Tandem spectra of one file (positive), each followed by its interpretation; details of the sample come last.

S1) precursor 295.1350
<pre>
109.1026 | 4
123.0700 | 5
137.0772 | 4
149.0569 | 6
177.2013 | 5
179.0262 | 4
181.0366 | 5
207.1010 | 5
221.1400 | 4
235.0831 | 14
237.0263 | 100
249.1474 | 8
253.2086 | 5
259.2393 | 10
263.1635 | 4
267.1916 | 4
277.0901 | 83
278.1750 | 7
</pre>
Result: Likely siloxane background ion. This scan alone may not settle the call. Estimated probability 0.93. Observed at 88.5 min.

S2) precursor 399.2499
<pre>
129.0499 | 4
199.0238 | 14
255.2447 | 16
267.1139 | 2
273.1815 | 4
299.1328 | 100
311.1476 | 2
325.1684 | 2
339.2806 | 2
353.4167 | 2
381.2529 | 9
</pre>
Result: Ion formula C18H40O7P+; adduct and structure open. This scan alone may not settle the call. Much of the strong signal is not assigned to this ion. Observed at 89.5 min.

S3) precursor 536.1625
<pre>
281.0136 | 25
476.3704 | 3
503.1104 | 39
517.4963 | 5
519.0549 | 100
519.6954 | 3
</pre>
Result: Likely siloxane background ion. This scan alone may not settle the call. Estimated probability 0.93. Observed at 89.8 min.

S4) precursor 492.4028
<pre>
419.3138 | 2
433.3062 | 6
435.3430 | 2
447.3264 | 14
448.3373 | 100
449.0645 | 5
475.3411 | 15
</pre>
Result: Tentative composition C30H54NO4+. This scan alone may not settle the call. Much of the strong signal is not assigned to this ion. Observed at 89.4 min.

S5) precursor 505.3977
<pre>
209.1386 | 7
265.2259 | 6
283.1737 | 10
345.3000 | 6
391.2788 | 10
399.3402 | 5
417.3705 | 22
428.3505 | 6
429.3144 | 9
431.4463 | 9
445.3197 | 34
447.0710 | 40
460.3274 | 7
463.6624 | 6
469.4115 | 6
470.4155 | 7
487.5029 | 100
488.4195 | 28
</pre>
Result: Tentative composition C30H53N2O4+. This scan alone may not settle the call. Much of the strong signal is not assigned to this ion. Observed at 89.5 min.

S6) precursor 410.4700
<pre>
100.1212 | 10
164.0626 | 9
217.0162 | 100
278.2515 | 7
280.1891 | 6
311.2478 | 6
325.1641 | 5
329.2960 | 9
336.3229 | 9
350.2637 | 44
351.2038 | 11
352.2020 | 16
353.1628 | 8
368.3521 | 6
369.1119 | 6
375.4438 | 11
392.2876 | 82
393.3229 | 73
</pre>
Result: Tentative composition C28H60N+. Much of the strong signal is not assigned to this ion. Observed at 88.7 min.

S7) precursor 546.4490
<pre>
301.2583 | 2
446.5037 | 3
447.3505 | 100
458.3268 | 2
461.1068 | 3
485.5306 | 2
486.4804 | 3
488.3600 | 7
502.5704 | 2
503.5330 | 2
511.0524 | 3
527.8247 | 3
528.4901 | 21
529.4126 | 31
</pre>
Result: Tentative composition C34H60NO4+. Observed at 88.5 min.

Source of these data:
Organism: Mus musculus
Acquired on: LTQ Orbitrap Velos
Preparation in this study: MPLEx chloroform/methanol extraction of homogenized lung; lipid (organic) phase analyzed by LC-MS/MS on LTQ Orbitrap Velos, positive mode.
Study design: Mouse lungs were collected after infection with wild-type H7N9 influenza virus, mutant H7N9 viruses or mock inoculum. Lipidomics was measured at 1, 2, 4 and 7 days post infection to follow the host lipid response over time.
Time: 2 days
Material: lung
Method: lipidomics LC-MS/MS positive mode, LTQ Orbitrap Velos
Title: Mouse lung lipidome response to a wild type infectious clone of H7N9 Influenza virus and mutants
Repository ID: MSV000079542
